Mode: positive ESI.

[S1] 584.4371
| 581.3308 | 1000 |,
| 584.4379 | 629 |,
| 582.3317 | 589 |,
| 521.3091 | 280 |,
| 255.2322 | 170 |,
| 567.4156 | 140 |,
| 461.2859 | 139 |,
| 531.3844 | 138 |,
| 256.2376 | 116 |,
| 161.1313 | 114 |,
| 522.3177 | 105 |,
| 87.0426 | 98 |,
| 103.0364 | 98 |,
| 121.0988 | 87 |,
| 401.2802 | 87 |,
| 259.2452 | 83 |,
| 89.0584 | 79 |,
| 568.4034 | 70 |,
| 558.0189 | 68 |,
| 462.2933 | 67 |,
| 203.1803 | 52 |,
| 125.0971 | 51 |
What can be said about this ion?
By mass alone: 161.1313 C12H17+, 89.0584 C4H9O2+, 87.0426 C4H7O2+. Eluted at 6.9 min.

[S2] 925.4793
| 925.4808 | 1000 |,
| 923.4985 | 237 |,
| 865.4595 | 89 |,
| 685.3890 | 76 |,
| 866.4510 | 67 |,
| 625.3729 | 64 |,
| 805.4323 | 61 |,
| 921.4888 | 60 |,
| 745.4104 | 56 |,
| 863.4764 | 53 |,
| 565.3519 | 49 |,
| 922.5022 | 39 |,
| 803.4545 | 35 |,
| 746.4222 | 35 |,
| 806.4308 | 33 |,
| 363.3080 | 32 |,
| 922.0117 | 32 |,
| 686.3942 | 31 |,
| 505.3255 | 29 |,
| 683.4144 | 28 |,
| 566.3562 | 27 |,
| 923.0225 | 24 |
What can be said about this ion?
Precursor loses C2H4O2 to 865.4595, C6H12O6 to 745.4104. Eluted at 7.0 min.

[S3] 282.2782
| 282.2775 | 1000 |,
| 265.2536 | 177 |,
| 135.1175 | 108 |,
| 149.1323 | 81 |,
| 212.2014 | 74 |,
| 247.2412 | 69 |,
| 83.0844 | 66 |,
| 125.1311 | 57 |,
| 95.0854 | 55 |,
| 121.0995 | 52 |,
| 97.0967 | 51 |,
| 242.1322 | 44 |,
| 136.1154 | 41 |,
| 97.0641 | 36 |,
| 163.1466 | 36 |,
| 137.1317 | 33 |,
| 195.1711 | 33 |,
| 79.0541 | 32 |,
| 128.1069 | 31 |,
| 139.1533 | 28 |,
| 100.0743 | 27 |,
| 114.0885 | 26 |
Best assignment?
Precursor loses H2O + NH3 to 247.2412. Fragments: 247.2412 C18H31+, 149.1323 C11H17+, 83.0844 C6H11+. The ion is C18H36NO+. Eluted at 7.2 min.

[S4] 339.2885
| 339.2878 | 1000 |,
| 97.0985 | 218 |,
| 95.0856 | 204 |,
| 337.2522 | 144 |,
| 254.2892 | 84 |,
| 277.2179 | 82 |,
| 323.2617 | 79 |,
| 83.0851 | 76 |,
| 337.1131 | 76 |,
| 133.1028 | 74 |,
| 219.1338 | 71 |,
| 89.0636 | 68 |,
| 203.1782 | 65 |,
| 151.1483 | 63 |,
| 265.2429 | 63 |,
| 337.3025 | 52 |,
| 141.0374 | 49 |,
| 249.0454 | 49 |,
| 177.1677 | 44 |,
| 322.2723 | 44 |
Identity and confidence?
The ion is C21H39O3+. This scan alone may not settle the call. Eluted at 7.2 min.

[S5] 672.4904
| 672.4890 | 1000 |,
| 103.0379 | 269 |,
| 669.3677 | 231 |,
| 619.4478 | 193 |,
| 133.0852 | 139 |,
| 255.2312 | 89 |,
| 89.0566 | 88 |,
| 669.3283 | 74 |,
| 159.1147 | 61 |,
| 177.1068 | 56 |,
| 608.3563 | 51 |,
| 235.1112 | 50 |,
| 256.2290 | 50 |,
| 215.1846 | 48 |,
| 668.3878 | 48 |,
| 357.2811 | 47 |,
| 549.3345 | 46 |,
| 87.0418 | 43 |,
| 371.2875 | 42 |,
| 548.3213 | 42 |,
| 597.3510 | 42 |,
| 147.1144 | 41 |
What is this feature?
Best ion formula, uncertain: C33H70NO12+. This scan alone may not settle the call. Eluted at 6.9 min.

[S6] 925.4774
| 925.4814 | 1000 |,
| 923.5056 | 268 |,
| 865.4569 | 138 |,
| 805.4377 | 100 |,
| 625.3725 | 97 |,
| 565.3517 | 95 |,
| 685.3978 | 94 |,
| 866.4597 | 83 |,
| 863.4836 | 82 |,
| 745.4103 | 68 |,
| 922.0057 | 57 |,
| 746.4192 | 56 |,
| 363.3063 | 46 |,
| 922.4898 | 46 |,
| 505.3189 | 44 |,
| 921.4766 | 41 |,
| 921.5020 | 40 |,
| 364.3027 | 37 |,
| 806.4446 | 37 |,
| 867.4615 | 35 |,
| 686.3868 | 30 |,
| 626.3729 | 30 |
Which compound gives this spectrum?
Precursor loses C2H4O2 to 865.4569, C6H12O6 to 745.4103. Eluted at 7.0 min.

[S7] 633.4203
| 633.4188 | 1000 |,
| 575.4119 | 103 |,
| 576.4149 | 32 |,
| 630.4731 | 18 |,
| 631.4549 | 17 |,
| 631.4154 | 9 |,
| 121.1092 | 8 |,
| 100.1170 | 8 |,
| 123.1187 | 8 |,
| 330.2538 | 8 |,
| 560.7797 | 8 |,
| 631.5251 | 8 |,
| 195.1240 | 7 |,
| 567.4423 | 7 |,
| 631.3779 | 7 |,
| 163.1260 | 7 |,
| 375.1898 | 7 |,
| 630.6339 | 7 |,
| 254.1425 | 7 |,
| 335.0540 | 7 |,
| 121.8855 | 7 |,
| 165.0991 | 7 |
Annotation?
Tentatively CCCCCCCCCCCCCOCCOCCOCCOCCOCCOCCOCCOCCOCC(=O)O or a related isomer (C31H62O11, [M+Na]+). This scan alone may not settle the call. Eluted at 6.9 min.
Candidates for C31H62O11 [M+Na]+, with the chance of each: CCCCCCCCCCCCCOCCOCCOCCOCCOCCOCCOCCOCCOCC(=O)O 66%; none of these 34%

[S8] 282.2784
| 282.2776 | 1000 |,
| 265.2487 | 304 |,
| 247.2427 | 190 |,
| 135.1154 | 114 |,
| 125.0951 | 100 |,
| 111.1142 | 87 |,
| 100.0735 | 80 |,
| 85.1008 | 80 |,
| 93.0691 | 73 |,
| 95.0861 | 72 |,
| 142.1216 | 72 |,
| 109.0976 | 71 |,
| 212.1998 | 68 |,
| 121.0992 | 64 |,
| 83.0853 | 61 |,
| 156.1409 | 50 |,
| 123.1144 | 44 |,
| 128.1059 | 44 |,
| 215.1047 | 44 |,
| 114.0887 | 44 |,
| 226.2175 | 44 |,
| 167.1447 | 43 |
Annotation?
Main product ions: 265.2487 C18H33O+, 135.1154 C10H15+, 125.0951 C8H13O+, 85.1008 C6H13+. A weak lead: FA 18:1 amide, C18H35NO, [M+H]+. Eluted at 7.2 min.

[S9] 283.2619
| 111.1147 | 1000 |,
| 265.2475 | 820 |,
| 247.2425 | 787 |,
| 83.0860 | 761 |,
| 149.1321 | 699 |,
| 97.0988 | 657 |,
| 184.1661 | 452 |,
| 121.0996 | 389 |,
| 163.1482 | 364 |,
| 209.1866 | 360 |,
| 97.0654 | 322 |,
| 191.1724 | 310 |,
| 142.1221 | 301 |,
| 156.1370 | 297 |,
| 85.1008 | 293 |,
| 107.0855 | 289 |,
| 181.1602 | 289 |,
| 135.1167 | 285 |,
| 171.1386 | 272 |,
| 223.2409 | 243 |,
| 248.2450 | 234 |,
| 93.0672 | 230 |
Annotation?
Precursor loses C2H4O2 to 223.2409. The ion is C18H35O2+. Eluted at 7.2 min.

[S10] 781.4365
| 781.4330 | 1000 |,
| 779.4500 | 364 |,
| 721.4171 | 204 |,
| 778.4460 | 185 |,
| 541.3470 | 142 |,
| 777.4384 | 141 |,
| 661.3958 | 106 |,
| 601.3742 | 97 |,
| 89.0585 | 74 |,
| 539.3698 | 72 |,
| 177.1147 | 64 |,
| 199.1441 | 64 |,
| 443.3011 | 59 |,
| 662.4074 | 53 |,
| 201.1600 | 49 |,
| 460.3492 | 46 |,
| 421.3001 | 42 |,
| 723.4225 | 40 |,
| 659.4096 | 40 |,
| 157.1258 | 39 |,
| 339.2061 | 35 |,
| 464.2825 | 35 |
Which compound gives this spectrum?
Precursor loses C6H12O6 to 601.3742. Best ion formula, uncertain: C41H65O14+. This scan alone may not settle the call. Eluted at 7.0 min.

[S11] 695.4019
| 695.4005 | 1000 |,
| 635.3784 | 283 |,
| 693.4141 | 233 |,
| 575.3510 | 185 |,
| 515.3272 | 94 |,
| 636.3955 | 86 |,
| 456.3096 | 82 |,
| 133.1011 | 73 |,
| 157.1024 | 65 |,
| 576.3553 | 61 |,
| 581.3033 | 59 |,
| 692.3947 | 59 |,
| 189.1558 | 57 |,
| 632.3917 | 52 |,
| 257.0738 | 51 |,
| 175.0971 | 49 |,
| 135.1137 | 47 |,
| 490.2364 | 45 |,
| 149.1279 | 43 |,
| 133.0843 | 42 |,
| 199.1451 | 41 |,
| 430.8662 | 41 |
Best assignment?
Precursor loses C2H4O2 to 635.3784. By mass alone: 133.1011 C10H13+. Eluted at 7.0 min.

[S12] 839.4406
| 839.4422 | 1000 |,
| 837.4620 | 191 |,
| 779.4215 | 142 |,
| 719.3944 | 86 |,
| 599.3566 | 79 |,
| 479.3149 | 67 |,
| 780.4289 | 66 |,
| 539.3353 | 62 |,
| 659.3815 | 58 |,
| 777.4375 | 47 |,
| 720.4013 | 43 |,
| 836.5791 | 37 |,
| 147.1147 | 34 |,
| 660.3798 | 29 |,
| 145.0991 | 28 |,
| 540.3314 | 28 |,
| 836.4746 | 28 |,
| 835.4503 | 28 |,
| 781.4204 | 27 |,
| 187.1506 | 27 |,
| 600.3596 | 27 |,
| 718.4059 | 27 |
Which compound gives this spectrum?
Not annotated. Eluted at 7.0 min.

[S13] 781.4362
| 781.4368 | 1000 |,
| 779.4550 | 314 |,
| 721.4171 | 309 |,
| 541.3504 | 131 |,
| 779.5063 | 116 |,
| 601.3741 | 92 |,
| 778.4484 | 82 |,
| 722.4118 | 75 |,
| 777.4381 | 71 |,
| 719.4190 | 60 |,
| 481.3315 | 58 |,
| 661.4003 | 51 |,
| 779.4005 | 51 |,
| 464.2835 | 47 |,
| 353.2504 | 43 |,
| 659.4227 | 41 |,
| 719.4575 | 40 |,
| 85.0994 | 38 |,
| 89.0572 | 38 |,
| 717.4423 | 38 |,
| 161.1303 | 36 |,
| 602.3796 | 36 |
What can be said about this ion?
Precursor loses C6H12O6 to 601.3741. Best ion formula, uncertain: C41H65O14+. This scan alone may not settle the call. Eluted at 7.0 min.

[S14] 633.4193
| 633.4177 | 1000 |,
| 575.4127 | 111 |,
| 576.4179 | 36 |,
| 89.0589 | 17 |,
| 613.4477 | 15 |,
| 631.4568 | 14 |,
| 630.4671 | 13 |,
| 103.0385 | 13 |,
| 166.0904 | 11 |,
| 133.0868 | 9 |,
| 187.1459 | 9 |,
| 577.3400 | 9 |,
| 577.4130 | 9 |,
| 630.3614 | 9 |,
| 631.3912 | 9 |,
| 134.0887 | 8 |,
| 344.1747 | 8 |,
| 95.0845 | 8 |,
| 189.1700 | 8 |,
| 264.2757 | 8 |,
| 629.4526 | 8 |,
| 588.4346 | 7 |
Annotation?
[M+Na]+ of C31H62O11; probably CCCCCCCCCCCCCOCCOCCOCCOCCOCCOCCOCCOCCOCC(=O)O or a near isomer. This scan alone may not settle the call. Eluted at 6.9 min.
Candidates for C31H62O11 [M+Na]+, with the chance of each: CCCCCCCCCCCCCOCCOCCOCCOCCOCCOCCOCCOCCOCC(=O)O 73%; none of these 27%

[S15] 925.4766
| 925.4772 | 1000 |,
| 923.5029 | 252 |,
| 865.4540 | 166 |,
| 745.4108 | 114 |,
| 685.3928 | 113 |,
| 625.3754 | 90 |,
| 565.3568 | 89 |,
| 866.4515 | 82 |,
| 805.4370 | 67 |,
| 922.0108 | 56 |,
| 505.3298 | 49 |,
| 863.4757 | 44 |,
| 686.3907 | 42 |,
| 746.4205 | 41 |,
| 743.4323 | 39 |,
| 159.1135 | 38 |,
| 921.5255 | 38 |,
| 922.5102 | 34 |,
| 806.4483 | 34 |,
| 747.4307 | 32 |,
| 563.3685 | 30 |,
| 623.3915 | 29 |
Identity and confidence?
Precursor loses C2H4O2 to 865.4540, C6H12O6 to 745.4108. Best ion formula, uncertain: C45H74NaO18+. This scan alone may not settle the call. Eluted at 7.0 min.

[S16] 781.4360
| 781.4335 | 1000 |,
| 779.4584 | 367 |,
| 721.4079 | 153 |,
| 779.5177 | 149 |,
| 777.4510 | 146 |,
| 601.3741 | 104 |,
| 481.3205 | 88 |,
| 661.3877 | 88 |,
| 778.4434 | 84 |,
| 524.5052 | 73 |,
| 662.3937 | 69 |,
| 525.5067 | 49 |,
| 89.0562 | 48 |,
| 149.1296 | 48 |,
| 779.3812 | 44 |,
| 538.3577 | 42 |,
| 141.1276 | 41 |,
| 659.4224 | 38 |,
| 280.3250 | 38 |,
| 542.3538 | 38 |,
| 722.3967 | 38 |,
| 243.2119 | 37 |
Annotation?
Precursor loses C2H4O2 to 721.4079, C6H12O6 to 601.3741. Best ion formula, uncertain: C41H65O14+. This scan alone may not settle the call. Eluted at 7.0 min.

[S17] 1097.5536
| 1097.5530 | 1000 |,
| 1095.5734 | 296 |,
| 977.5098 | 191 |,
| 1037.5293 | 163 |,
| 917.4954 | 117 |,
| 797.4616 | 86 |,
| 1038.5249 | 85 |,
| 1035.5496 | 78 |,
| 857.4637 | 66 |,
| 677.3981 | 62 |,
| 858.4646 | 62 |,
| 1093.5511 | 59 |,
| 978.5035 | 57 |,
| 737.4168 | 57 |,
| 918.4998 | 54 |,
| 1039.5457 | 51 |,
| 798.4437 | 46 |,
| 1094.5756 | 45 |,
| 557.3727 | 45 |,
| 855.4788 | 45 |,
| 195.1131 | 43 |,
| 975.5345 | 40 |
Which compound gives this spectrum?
Precursor loses C2H4O2 to 1037.5293. Eluted at 6.9 min.

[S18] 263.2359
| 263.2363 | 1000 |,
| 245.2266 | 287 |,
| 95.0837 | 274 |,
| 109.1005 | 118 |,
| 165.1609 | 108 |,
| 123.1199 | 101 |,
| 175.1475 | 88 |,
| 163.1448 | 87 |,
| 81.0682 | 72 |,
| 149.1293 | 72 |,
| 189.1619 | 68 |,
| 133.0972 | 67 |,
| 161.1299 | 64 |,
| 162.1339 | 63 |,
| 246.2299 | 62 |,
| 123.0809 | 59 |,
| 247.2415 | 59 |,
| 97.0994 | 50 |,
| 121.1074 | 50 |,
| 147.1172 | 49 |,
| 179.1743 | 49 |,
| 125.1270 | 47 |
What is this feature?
The ion is C18H31O+. This scan alone may not settle the call. Eluted at 7.3 min.

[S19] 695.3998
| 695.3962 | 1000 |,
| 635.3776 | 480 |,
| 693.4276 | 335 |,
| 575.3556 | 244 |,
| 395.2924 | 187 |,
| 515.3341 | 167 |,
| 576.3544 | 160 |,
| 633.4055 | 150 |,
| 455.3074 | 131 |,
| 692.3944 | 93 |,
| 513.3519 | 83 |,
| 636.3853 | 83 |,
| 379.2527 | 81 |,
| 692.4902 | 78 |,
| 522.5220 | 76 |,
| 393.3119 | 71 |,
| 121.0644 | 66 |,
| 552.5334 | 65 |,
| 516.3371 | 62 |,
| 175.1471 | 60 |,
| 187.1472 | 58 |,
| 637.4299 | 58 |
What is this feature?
Precursor loses C2H4O2 to 635.3776, C6H12O6 to 515.3341. Best ion formula, uncertain: C35H60NaO12+. This scan alone may not settle the call. Eluted at 7.0 min.

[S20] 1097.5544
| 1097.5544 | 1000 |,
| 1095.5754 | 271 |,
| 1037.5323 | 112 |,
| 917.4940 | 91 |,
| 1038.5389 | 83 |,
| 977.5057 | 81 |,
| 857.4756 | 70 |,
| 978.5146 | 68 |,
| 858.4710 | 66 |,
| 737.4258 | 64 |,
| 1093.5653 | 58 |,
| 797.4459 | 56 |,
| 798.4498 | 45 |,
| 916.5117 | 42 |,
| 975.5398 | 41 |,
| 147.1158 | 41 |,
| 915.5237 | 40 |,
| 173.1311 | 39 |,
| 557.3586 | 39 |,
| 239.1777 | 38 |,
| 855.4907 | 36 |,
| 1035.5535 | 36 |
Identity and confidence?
Precursor loses C2H4O2 to 1037.5323, C6H12O6 to 917.4940. By mass alone: 173.1311 C13H17+, 147.1158 C11H15+. Eluted at 7.0 min.

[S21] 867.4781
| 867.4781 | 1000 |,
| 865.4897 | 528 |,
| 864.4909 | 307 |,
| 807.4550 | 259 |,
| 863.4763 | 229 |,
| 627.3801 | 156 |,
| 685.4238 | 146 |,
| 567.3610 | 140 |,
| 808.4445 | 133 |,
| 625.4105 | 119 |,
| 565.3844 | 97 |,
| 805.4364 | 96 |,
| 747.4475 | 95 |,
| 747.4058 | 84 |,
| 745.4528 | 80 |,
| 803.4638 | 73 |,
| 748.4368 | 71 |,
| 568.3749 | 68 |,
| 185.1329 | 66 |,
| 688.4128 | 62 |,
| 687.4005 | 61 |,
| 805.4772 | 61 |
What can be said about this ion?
Precursor loses C2H4O2 to 807.4550, CH2O2 + H2O to 803.4638. Eluted at 7.0 min.

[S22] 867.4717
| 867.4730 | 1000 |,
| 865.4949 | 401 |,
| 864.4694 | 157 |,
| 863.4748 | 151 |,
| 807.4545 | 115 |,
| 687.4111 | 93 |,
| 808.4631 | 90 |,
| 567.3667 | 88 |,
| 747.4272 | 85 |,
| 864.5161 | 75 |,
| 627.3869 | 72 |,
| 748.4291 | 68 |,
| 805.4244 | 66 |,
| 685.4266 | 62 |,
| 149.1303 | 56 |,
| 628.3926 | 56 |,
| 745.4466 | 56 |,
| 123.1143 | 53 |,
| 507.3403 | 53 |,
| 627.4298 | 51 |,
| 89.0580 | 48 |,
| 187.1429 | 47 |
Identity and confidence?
By mass alone: 89.0580 C4H9O2+. Eluted at 7.0 min.

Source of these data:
Organism: Homo sapiens
Mass spectrometer: maXis impact HD
This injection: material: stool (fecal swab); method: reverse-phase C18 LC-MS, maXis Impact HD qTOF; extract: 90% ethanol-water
Title: American Gut Phase 1 - Metabolomics
Keywords: human, stool, fecal, metabolome
